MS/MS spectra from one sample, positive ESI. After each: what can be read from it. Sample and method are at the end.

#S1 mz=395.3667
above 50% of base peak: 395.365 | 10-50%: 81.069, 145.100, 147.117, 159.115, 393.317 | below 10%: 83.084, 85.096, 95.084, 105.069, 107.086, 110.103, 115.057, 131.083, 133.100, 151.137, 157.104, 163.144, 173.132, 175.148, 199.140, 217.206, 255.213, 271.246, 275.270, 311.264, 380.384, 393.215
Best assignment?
Best ion formula, uncertain: C29H47+. This scan alone may not settle the call. Eluted at 506 s.

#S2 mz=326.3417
above 50% of base peak: 326.342 [C21H44NO+ precursor] | 10-50%: 284.294 [C18H38NO+ loss of C3H6] | below 10%: 89.060, 105.069, 141.092, 145.098, 159.115, 171.097, 172.110, 185.133, 187.148, 201.161, 203.838, 229.157, 243.214, 256.217, 256.274, 263.237, 266.190, 282.060, 282.302, 283.139, 283.256, 285.268, 285.303, 286.305, 303.284, 310.312
What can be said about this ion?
Best ion formula, uncertain: C21H44NO+. Confidence 0.80. Eluted at 508 s.

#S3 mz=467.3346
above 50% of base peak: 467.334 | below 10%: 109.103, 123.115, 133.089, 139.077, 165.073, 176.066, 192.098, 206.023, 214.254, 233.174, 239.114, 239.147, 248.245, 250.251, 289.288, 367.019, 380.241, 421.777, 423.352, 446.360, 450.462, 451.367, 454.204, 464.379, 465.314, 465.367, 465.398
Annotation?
Best ion formula, uncertain: C27H47O6+. This scan alone may not settle the call. Eluted at 510 s.

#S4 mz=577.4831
above 50% of base peak: 277.215 [C18H29O2+], 295.224 [C18H31O3+] | 10-50%: 109.100 [C8H13+], 121.100 [C9H13+], 135.116 [C10H15+], 151.111 [C10H15O+], 173.118 [C9H17O3+], 189.111 [C9H17O4+], 264.269, 265.251 [C18H33O+], 266.276, 278.217, 296.228, 311.292 [C20H39O2+], 557.455, 558.487, 559.493, 577.486 [C36H65O5+ precursor] | below 10%: 133.105, 175.149, 195.133, 196.139, 221.152 [C14H21O2+], 278.253, 278.290, 405.378, 575.376, 575.460
Which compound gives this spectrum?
Best ion formula, uncertain: C36H65O5+. Confidence 0.57. Eluted at 512 s.

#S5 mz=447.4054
above 50% of base peak: 89.059, 195.122 [C8H19O5+], 447.401 [C26H55O5+ precursor] | 10-50%: 133.086, 196.129, 311.296, 445.242 | below 10%: 85.099, 91.063, 97.100 [C7H13+], 107.071 [C4H11O3+], 111.116 [C8H15+], 115.072, 127.148 [C9H19+], 134.090, 149.130, 151.094, 155.176, 159.115 [C12H15+], 177.112, 177.133, 197.126, 231.139, 251.267, 264.275, 431.395, 445.317, 445.401
What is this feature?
C26H55O5+; most likely C26H54O5 as [M+H]+. No structure assigned. This scan alone may not settle the call. Confidence 0.78. Eluted at 513 s.
Candidates for C26H54O5 [M+H]+, with the chance of each: 27% 2-[2-[2-(2-octadecoxyethoxy)ethoxy]ethoxy]ethanol, CCCCCCCCCCCCCCCCCCOCCOCCOCCOCCO; 5% 1-[2-[2-[2-(2-octoxyethoxy)ethoxy]ethoxy]ethoxy]decane, CCCCCCCCCCOCCOCCOCCOCCOCCCCCCCC; 4% 1-[2-[2-[2-(2-hexoxyethoxy)ethoxy]ethoxy]ethoxy]dodecane, CCCCCCCCCCCCOCCOCCOCCOCCOCCCCCC; 4% 1-[2-[2-[2-(2-pentoxyethoxy)ethoxy]ethoxy]ethoxy]tridecane, CCCCCCCCCCCCCOCCOCCOCCOCCOCCCCC; 60% not listed

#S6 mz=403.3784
above 50% of base peak: 89.060, 151.095 [C6H15O4+] | 10-50%: 107.067, 133.082, 161.138, 341.335 | below 10%: 93.066, 97.098, 121.098, 145.100, 173.132, 175.057, 203.085, 208.089, 246.137, 248.242, 277.003, 289.193, 303.298, 327.161, 356.292, 384.350, 386.346, 389.255, 401.242, 401.284, 401.344
Annotation?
C24H51O4+; most likely C24H50O4 as [M+H]+. No structure assigned. Class: Organooxygen compounds. Confidence 0.82. Eluted at 514 s.
Candidates for C24H50O4 [M+H]+, with the chance of each: 43% 2-[2-(2-octadecoxyethoxy)ethoxy]ethanol, CCCCCCCCCCCCCCCCCCOCCOCCOCCO; 57% not listed

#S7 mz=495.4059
above 50% of base peak: 195.136 [C12H19O2+], 213.149 | 10-50%: 98.983, 107.082, 133.101 [C10H13+], 149.132 [C11H17+], 159.117 [C12H15+], 196.138 | below 10%: 81.069 [C6H9+], 83.086 [C6H11+], 89.059, 111.080 [C7H11O+], 121.103, 125.060 [C7H9O2+], 135.121, 147.112, 177.163 [C13H21+], 211.131 [C12H19O3+], 213.118, 214.144, 265.252 [C18H33O+], 283.270, 317.322, 326.384, 434.339, 435.357, 492.449, 493.339
Which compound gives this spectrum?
Best ion formula, uncertain: C30H55O5+. This scan alone may not settle the call. Confidence 0.77. Eluted at 514 s.

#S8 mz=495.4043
above 50% of base peak: 195.137 [C12H19O2+], 213.147 [C12H21O3+] | 10-50%: 149.131 [C11H17+], 196.141 | below 10%: 79.053, 81.067, 93.069 [C7H9+], 98.984, 117.073, 117.088, 133.093, 135.120, 138.842, 147.116, 150.136, 159.118, 160.116, 177.125, 197.137, 214.149, 215.156, 283.267, 314.193, 492.449, 493.231, 493.280, 493.330, 493.555
What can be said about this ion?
Best ion formula, uncertain: C30H55O5+. This scan alone may not settle the call. Confidence 0.80. Eluted at 516 s.

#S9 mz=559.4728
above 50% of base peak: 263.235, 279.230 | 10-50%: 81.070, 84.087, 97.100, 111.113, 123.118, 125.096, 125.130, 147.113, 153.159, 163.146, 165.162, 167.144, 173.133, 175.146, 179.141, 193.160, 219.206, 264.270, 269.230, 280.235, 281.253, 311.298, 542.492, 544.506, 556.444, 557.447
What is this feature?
Best ion formula, uncertain: C36H63O4+. This scan alone may not settle the call. Eluted at 516 s.

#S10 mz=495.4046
above 50% of base peak: 195.136 [C12H19O2+], 213.149 | 10-50%: 98.982, 149.132 [C11H17+], 177.125, 197.142, 311.295 [C20H39O2+ loss of C10H16O3], 312.300, 313.321, 493.359 | below 10%: 81.069 [C6H9+], 85.103, 97.101 [C7H13+], 105.062, 120.087, 133.093, 147.124, 163.152, 196.140, 294.296, 313.761, 317.323, 433.340, 434.350, 442.811, 443.308, 492.426, 493.537
What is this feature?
Best ion formula, uncertain: C30H55O5+. Confidence 0.81. Eluted at 518 s.

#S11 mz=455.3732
above 50% of base peak: 155.106 [C9H15O2+], 173.117 [C9H17O3+] | 10-50%: 81.075, 174.121, 453.333 | below 10%: 109.099, 110.081, 123.117, 155.080, 159.082, 207.171 [C14H23O+], 233.157, 246.232, 273.063, 283.254, 318.312, 325.364, 328.301, 417.319, 437.385, 439.319, 452.331, 452.388, 452.527, 453.290, 453.402
Which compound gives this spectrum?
Best ion formula, uncertain: C27H51O5+. Eluted at 518 s.

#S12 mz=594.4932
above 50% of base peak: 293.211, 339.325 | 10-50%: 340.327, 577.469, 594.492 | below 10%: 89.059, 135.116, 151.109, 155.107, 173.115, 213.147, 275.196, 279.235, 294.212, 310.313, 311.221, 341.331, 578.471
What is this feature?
Best ion formula, uncertain: C32H68NO8+. This ion alone may not settle the call. Eluted at 520 s.

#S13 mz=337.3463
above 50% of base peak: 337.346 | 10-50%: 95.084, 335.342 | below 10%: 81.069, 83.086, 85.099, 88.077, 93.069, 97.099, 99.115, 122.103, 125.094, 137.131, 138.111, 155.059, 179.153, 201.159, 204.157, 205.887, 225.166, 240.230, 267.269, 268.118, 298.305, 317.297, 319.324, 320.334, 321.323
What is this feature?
Best ion formula, uncertain: C23H45O+. This scan alone may not settle the call. Eluted at 520 s.

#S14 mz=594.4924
above 50% of base peak: 293.210 [C18H29O3+] | 10-50%: 294.215, 311.223, 339.325, 340.330, 594.491 [C32H68NO8+ precursor] | below 10%: 173.118, 275.201 [C18H27O2+], 279.231, 295.222, 310.309, 311.292, 312.224, 575.461, 577.469, 578.471, 591.428
Best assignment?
C32H68NO8+; most likely C32H64O8 as [M+NH4]+. No structure assigned. This scan alone may not settle the call. Confidence 0.74. Eluted at 521 s.
Candidates for C32H64O8 [M+NH4]+, with the chance of each: 14% CCCCCCCCCCCCCCCCCCCC(=O)OCCOCCOCCOCCOCCOCCO (in silico); 86% not listed

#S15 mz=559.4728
above 50% of base peak: 263.236 [C18H31O+], 279.232 [C18H31O2+], 556.427 | 10-50%: 83.084 [C6H11+], 97.101 [C7H13+], 111.116 [C8H15+], 125.131 [C9H17+], 245.226 [C18H29+], 264.239, 277.217 [C18H29O2+], 280.234, 281.246 [C18H33O2+], 557.431, 559.473 [C36H63O4+ precursor] | below 10%: 81.069 [C6H9+], 109.101 [C8H13+], 123.117 [C9H15+], 133.100 [C10H13+], 135.115, 161.132 [C12H17+], 165.125, 165.162 [C12H21+], 169.121 [C10H17O2+], 179.141 [C12H19O+], 193.159 [C13H21O+], 197.151, 199.171, 278.220
Which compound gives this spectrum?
Best ion formula, uncertain: C36H63O4+. Confidence 0.51. Eluted at 522 s.

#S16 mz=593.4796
above 50% of base peak: 293.210 [C18H29O3+] | 10-50%: 294.213, 311.221 [C18H31O4+] | below 10%: 99.081 [C6H11O+], 117.089, 125.096, 155.106, 165.088, 197.117, 211.132 [C12H19O3+], 263.235, 275.198, 279.233, 295.217, 310.313, 311.293 [C20H39O2+], 312.231, 339.328, 591.383, 591.424
Identity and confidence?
Best ion formula, uncertain: C36H65O6+. Confidence 0.59. Eluted at 522 s.

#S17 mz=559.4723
above 50% of base peak: 263.237 [C18H31O+], 277.216 [C18H29O2+], 279.231 [C18H31O2+], 559.473 [C36H63O4+ precursor] | 10-50%: 81.068 [C6H9+], 83.085 [C6H11+], 97.100 [C7H13+], 109.100 [C8H13+], 111.115 [C8H15+], 123.115 [C9H15+], 125.133 [C9H17+], 149.133 [C11H17+], 153.164 [C11H21+], 161.132 [C12H17+], 165.127 [C11H17O+], 179.142 [C12H19O+], 185.150, 193.158 [C13H21O+], 245.224 [C18H29+], 262.253, 264.240, 278.220, 280.235, 281.246 [C18H33O2+], 556.425, 557.434 | below 10%: 163.147 [C12H19+], 197.153 [C12H21O2+]
Identity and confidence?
Best ion formula, uncertain: C36H63O4+. Confidence 0.51. Eluted at 523 s.

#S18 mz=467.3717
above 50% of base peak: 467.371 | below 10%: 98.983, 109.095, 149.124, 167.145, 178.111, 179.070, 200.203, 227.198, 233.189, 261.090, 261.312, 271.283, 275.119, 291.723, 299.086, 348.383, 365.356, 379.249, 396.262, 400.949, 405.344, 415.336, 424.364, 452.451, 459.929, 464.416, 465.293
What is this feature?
Best ion formula, uncertain: C26H52NaO5+. This ion alone may not settle the call. Eluted at 523 s.

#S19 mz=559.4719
above 50% of base peak: 277.215 [C18H29O2+] | 10-50%: 124.085, 135.116 [C10H15+], 149.129, 245.226 [C18H29+], 263.235 [C18H31O+], 278.219, 279.230 [C18H31O2+], 556.427, 559.471 | below 10%: 83.085 [C6H11+], 97.100 [C7H13+], 111.116 [C8H15+], 117.090 [C6H13O2+], 119.086, 121.099 [C9H13+], 133.100 [C10H13+], 137.133, 147.117 [C11H15+], 153.163 [C11H21+], 165.093, 175.149 [C13H19+], 261.227, 262.252, 264.241, 265.248, 281.248 [C18H33O2+], 540.473
Best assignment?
Best ion formula, uncertain: C36H63O4+. Confidence 0.68. Eluted at 524 s.

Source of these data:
Sample origin: Homo sapiens
Mass spectrometer: maXis
Study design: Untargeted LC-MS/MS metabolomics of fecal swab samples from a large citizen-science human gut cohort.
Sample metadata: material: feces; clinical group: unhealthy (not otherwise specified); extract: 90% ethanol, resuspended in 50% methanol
Data set: AmericanGut3K dataset
